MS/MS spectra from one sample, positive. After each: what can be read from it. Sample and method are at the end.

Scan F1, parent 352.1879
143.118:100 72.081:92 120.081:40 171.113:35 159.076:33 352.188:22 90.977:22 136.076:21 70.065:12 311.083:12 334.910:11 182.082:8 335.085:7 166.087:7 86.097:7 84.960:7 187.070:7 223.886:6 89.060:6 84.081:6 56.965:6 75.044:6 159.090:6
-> Small ions: 143.118 C7H15N2O+, 120.081 C8H10N+, 72.081 C4H10N+. No confident formula. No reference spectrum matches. RT = 1.4 min

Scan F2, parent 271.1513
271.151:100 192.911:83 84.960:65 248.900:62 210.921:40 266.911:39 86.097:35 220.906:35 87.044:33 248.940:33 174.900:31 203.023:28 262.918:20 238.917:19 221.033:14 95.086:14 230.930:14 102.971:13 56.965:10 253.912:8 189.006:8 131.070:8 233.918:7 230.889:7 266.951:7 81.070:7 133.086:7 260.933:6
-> Likely inorganic or metal-containing ion. Estimated probability 0.80. RT = 1.1 min

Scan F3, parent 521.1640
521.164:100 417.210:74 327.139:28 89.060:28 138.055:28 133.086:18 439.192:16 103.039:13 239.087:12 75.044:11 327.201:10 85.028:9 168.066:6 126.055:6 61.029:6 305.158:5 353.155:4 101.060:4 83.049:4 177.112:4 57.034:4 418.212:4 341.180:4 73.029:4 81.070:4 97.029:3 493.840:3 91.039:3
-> Small ions: 138.055 C7H8NO2+, 103.039 C4H7O3+, 89.060 C4H9O2+. No confident formula. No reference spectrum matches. RT = 2.1 min

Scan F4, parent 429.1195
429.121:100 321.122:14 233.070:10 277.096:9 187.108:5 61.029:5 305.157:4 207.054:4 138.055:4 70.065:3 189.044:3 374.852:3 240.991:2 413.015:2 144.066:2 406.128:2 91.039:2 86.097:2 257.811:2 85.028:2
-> Small ions: 138.055 C7H8NO2+, 70.065 C4H8N+, 61.029 C2H5O2+. No confident formula. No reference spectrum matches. RT = 1.2 min

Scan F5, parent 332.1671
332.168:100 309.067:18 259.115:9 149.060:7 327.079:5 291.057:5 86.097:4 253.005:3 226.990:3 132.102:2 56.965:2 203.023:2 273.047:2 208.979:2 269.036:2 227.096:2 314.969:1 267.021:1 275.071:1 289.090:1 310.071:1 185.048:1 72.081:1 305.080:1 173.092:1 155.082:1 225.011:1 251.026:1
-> Small ions: 132.102 C6H14NO2+, 86.097 C5H12N+, 72.081 C4H10N+. No confident formula. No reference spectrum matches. RT = 1.1 min

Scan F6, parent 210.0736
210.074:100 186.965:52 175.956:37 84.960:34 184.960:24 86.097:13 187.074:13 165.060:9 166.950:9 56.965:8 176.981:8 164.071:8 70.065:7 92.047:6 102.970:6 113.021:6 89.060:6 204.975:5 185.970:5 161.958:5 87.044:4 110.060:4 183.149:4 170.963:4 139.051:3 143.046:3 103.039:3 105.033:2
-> The ion is C8H13NNaO4+. Another ion of the same compound would help confirm this. Some main peaks are unassigned, so the spectrum may be mixed. RT = 2.4 min

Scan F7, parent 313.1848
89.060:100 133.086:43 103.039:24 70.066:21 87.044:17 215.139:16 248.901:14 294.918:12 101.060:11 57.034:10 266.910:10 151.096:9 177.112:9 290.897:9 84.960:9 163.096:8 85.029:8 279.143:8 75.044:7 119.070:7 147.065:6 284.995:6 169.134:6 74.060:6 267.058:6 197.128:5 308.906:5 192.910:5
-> Small ions: 103.039 C4H7O3+, 89.060 C4H9O2+, 70.066 C4H8N+. No confident formula. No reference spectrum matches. RT = 1.2 min

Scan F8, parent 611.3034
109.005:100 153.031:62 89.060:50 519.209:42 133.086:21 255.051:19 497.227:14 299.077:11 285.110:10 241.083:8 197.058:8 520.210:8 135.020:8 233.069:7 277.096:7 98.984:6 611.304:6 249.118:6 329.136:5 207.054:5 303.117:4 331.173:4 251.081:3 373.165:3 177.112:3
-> Small ions: 89.060 C4H9O2+. No confident formula. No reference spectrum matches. RT = 2.7 min

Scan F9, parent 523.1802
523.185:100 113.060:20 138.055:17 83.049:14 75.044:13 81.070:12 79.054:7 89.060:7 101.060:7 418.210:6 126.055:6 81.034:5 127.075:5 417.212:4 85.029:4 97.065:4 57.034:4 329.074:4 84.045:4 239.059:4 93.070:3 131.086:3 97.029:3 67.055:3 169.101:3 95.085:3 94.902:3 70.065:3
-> Small ions: 138.055 C7H8NO2+, 113.060 C6H9O2+, 83.049 C5H7O+. No confident formula. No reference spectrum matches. RT = 2.1 min

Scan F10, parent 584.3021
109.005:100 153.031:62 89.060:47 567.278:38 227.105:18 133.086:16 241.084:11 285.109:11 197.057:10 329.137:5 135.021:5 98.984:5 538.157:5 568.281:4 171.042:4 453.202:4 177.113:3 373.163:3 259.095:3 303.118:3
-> Small ions: 89.060 C4H9O2+. No confident formula. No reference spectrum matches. RT = 2.6 min

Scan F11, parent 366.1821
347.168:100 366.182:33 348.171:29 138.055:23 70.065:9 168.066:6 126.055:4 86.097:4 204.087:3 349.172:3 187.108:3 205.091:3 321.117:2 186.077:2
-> Small ions: 168.066 C8H10NO3+, 138.055 C7H8NO2+, 70.065 C4H8N+. No confident formula. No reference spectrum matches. RT = 2.1 min

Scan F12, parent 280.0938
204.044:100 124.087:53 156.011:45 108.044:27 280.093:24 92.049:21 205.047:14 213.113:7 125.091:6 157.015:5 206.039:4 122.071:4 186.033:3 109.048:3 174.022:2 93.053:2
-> Small ions: 124.087 C6H10N3+, 108.044 C6H6NO+, 92.049 C6H6N+. No confident formula. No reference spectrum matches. RT = 2.3 min

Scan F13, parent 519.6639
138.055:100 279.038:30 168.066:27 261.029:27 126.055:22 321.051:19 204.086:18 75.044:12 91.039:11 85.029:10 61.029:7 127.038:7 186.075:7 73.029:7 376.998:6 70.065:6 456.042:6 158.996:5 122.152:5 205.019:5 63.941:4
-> Small ions: 168.066 C8H10NO3+, 138.055 C7H8NO2+, 126.055 C6H8NO2+. No confident formula. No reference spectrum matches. RT = 1.2 min

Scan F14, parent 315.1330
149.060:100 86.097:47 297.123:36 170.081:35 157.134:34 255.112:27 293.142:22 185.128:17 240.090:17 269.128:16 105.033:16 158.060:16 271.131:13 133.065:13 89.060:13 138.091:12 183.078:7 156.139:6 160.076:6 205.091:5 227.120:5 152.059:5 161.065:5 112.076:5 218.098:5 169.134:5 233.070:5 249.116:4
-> Losses from the precursor: H2O to 297.123, CH2O2 to 269.128, C2H4O2 to 255.112. Likely formula C17H18N2O4 ([M+H]+, ion C17H19N2O4+). This scan alone may not settle the call. Estimated probability 0.71. RT = 2.8 min

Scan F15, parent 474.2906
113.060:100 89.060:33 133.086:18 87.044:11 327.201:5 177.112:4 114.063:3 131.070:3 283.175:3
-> Likely formula C20H40O11 ([M+NH4]+, ion C20H44NO11+). Estimated probability 0.87. RT = 2.7 min

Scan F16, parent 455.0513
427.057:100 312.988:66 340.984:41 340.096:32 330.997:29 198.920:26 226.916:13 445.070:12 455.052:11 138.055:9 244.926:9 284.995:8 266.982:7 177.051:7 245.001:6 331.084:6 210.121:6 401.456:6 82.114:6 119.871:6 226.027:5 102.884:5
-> Losses from the precursor: CO to 427.057. Small ions: 138.055 C7H8NO2+. No confident formula. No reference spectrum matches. RT = 1.8 min

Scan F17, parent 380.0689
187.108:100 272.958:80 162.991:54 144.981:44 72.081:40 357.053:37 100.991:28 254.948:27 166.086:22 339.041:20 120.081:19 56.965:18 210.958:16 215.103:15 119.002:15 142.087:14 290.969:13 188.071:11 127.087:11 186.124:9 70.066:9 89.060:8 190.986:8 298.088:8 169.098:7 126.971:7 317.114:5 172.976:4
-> Small ions: 142.087 C7H12NO2+, 120.081 C8H10N+, 72.081 C4H10N+. No confident formula. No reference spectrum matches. RT = 2.6 min

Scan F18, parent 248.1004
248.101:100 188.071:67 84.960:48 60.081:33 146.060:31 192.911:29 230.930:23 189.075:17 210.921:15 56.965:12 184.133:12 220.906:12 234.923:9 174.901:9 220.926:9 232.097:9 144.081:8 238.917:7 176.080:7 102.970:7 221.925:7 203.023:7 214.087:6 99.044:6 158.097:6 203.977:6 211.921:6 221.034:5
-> Tentative composition C10H15N3NaO3+. Another ion of the same compound would help confirm this. Some main peaks are unassigned, so the spectrum may be mixed. RT = 1.4 min

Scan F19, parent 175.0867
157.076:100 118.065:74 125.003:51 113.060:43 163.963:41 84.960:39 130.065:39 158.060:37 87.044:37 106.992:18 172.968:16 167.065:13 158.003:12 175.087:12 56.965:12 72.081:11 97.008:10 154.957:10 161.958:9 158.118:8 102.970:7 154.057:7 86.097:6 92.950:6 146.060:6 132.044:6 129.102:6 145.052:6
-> Losses from the precursor: NH3 to 158.060, H2O to 157.076, CH3NO to 130.065. The ion is C10H11N2O+. This scan alone may not settle the call. RT = 1.2 min

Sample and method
Organism: Homo sapiens
Instrument: Q Exactive
Study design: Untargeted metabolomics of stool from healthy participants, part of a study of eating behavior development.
This injection: extract: ethanol-water (9:1); material: stool; clinical group: healthy; method: C18 RP-UHPLC, Q Exactive, positive mode
Project: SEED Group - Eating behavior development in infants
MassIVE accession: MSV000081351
